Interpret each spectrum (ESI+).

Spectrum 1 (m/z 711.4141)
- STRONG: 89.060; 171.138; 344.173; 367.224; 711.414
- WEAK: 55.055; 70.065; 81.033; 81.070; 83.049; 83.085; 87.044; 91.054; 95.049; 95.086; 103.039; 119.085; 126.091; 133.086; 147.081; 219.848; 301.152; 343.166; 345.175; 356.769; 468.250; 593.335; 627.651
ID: C32H64NaO15+; most likely C32H64O15 as [M+Na]+. No structure assigned. Another ion of the same compound would help confirm this. Retention time: 279 s.

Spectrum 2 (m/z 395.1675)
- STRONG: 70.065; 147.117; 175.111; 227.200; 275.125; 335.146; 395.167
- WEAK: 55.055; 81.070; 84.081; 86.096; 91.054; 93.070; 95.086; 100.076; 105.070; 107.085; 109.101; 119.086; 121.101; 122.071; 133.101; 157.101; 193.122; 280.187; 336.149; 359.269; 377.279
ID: Neutral losses: C2H4O2 to 335.146. By mass alone: 147.117 C11H15+, 95.086 C7H11+, 70.065 C4H8N+. Commonly read as 70.065 (proline immonium), though other structures fit. Candidate ion formulas, none certain: C16H23N6O6+, score 0.12. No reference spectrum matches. Retention time: 279 s.

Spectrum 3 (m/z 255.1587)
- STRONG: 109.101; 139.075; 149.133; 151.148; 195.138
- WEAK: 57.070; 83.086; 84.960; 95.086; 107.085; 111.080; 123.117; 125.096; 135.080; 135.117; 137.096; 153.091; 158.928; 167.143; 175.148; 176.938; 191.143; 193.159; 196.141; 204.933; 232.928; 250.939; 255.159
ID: Neutral losses: C2H4O2 to 195.138, C6H10O4 to 109.101. Assigned ions: 195.138 C12H19O2+, 151.148 C11H19+, 139.075 C8H11O2+, 109.101 C8H13+. C14H23O4+; most likely C14H22O4 as [M+H]+. No structure assigned. Retention time: 280 s.

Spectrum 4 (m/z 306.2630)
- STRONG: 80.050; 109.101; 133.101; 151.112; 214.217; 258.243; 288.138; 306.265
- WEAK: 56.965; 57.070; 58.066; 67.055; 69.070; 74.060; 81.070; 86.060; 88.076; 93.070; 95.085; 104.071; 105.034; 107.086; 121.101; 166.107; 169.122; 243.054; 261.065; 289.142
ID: Best ion formula, uncertain: C16H36NO4+. This scan alone may not settle the call. Retention time: 280 s.
Candidates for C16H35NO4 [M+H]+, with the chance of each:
- 0.06 3-[decyl(2,3-dihydroxypropyl)amino]propane-1,2-diol, CCCCCCCCCCN(CC(O)CO)CC(O)CO
- 0.04 CCCCCCCCCC[N+]([O-])(CCO)CCOCCO (in silico)
- 0.90 not listed

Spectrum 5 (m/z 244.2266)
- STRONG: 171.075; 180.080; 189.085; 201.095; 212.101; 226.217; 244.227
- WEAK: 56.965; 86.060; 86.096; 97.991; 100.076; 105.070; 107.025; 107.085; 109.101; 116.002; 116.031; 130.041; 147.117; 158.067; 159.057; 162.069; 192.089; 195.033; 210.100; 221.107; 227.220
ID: Neutral losses: H2O to 226.217. Peaks explained: 226.217 C14H28NO+, 100.076 C5H10NO+. Best ion formula, uncertain: C14H30NO2+. Some main peaks are unassigned, so the spectrum may be mixed. Retention time: 281 s.

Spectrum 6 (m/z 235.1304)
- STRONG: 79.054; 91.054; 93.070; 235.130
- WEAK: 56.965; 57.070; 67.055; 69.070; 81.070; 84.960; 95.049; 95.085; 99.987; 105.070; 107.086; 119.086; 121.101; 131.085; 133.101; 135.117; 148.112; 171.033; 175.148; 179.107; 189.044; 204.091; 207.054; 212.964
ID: Best ion formula, uncertain: C12H20NaO3+. This scan alone may not settle the call. Retention time: 282 s.

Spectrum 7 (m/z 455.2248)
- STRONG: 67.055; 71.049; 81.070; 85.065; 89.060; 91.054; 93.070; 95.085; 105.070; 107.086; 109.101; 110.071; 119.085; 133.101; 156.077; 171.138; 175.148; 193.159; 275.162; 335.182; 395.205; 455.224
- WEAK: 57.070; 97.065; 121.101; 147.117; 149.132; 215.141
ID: Neutral losses: C2H4O2 to 395.205, C6H12O6 to 275.162. Assigned ions: 95.085 C7H11+, 85.065 C5H9O+. C21H36NaO9+; most likely C21H36O9 as [M+Na]+. No structure assigned. Retention time: 284 s.

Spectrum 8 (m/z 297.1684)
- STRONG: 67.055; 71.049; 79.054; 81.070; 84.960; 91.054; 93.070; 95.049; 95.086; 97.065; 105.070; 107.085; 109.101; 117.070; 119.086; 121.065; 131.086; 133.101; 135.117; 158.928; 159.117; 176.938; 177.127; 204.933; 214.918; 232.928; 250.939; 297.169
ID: Neutral losses: C6H10O5 to 135.117. Best ion formula, uncertain: C16H25O5+. This spectrum alone may not be enough to confirm it. Retention time: 284 s.

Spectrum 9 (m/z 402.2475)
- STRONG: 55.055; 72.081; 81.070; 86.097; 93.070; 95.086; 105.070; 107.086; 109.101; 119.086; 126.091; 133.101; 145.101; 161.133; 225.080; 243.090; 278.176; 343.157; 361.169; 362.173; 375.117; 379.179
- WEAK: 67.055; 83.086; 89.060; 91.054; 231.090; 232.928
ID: Best ion formula, uncertain: C20H36NO7+. This scan alone may not settle the call. Some main peaks are unassigned, so the spectrum may be mixed. Retention time: 285 s.

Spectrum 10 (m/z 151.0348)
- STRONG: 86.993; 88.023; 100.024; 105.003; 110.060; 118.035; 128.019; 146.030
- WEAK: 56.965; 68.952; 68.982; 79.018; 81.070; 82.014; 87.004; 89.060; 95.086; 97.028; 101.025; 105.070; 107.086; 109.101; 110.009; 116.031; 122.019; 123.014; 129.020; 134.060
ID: Probably not a sample metabolite as such: magnesium adduct ion, MgC5H7N2O2+. This scan alone may not settle the call. Retention time: 286 s.

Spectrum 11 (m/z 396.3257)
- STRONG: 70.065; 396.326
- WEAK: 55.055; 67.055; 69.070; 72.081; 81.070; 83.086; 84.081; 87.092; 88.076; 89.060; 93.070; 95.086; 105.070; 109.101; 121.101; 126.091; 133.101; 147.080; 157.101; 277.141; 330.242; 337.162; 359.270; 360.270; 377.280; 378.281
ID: Fragment formulas: 84.081 C5H10N+, 81.070 C6H9+, 70.065 C4H8N+. Best ion formula, uncertain: C27H42NO+. Retention time: 287 s.

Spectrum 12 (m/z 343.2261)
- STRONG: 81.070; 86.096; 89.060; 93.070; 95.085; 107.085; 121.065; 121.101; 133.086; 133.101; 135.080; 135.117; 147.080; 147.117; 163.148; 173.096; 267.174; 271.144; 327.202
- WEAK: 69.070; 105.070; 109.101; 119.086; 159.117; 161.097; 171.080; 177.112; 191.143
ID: By mass alone: 135.117 C10H15+, 107.085 C8H11+, 89.060 C4H9O2+. Commonly read as 89.060 (polyethylene glycol unit), though other structures fit. No confident formula. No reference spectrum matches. Retention time: 287 s.

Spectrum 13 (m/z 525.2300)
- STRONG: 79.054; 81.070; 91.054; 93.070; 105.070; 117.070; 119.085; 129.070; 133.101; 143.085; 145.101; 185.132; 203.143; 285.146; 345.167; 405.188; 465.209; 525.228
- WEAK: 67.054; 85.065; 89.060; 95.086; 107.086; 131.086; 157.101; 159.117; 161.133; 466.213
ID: Neutral losses: C2H4O2 to 465.209, C6H12O6 to 345.167. Peaks explained: 465.209 C22H34NaO9+, 145.101 C11H13+. C24H38NaO11+; most likely C24H38O11 as [M+Na]+. No structure assigned. Retention time: 287 s.

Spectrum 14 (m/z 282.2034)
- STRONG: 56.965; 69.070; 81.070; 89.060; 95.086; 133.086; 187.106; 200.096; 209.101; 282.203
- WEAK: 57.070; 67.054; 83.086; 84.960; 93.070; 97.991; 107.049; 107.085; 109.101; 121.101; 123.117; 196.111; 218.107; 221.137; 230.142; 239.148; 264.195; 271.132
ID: By mass alone: 89.060 C4H9O2+, 81.070 C6H9+, 69.070 C5H9+. Commonly read as 89.060 (polyethylene glycol unit), though other structures fit. No confident formula. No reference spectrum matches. Retention time: 288 s.

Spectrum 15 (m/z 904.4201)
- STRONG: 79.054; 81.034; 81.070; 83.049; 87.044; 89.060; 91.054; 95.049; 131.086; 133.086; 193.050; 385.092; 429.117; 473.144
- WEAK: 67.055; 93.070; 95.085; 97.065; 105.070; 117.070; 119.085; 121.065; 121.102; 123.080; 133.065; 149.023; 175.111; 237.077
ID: Fragment formulas: 385.092 C20H17O8+, 89.060 C4H9O2+. Best ion formula, uncertain: C42H66NO20+. Retention time: 289 s.

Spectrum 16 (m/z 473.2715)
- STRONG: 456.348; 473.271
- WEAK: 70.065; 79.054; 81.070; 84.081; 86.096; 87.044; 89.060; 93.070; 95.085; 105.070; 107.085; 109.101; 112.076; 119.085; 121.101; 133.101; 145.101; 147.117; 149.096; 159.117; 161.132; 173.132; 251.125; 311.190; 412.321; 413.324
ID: By mass alone: 95.085 C7H11+, 89.060 C4H9O2+, 70.065 C4H8N+. Commonly read as 89.060 (polyethylene glycol unit), 70.065 (proline immonium), though other structures fit. No confident formula. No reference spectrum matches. Retention time: 289 s.

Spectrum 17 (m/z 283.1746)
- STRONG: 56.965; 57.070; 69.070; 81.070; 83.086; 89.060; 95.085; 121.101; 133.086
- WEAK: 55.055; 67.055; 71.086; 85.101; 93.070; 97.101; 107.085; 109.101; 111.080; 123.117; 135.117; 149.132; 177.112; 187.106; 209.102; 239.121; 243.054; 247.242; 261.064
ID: Main product ions: 89.060 C4H9O2+, 81.070 C6H9+, 57.070 C4H9+. [M+H]+ of C12H26O7; best candidate, uncertain: Hexaethylene glycol, OCCOCCOCCOCCOCCOCCO. Class: Organooxygen compounds. Retention time: 289 s.
Candidates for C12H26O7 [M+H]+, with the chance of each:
- 0.58 Hexaethylene glycol, OCCOCCOCCOCCOCCOCCO
- 0.42 not listed

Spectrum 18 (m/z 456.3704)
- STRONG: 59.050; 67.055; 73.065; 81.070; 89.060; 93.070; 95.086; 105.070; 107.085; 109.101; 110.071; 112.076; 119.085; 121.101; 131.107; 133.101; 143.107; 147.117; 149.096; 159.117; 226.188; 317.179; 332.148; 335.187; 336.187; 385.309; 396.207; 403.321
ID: Fragments: 385.309 C26H41O2+, 149.096 C10H13O+, 131.107 C7H15O2+, 73.065 C4H9O+. Tentatively CC(CCC(O)CCO)C1CCC2C3C(O)CC4CC(O)CCC4(C)C3CC(O)C12C or a related isomer (C26H46O5, [M+NH4]+). Class: Steroids and steroid derivatives. Retention time: 290 s.
Candidates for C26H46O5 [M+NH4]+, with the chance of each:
- 0.12 CC(O)C(O)CCC(C)C1CCC2C3C(O)CC4CC(O)CCC4(C)C3CC(O)C12C
- 0.05 CC(CCC(O)C(O)CO)C1CCC2C3C(O)CC4CC(O)CCC4(C)C3CCC12C (in silico)
- 0.04 CC(CCC(O)CCO)C1CCC2C3C(O)CC4CC(O)CCC4(C)C3CC(O)C12C
- 0.79 not listed

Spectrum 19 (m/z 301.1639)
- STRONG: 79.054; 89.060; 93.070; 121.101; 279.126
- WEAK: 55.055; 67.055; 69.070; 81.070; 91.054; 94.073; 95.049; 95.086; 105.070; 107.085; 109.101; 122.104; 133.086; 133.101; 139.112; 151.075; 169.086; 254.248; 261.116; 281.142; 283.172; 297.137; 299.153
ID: Neutral losses: C6H12O6 to 121.101. Main product ions: 121.101 C9H13+, 93.070 C7H9+, 89.060 C4H9O2+, 81.070 C6H9+, 79.054 C6H7+, 55.055 C4H7+. C15H25O6+; most likely C15H24O6 as [M+H]+. No structure assigned. Retention time: 290 s.

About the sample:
Organism: Homo sapiens
Mass spectrometer: Q Exactive
Study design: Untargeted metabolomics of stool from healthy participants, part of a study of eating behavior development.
This injection: extract: ethanol-water (9:1); material: stool; clinical group: healthy; method: C18 RP-UHPLC, Q Exactive, positive mode
Data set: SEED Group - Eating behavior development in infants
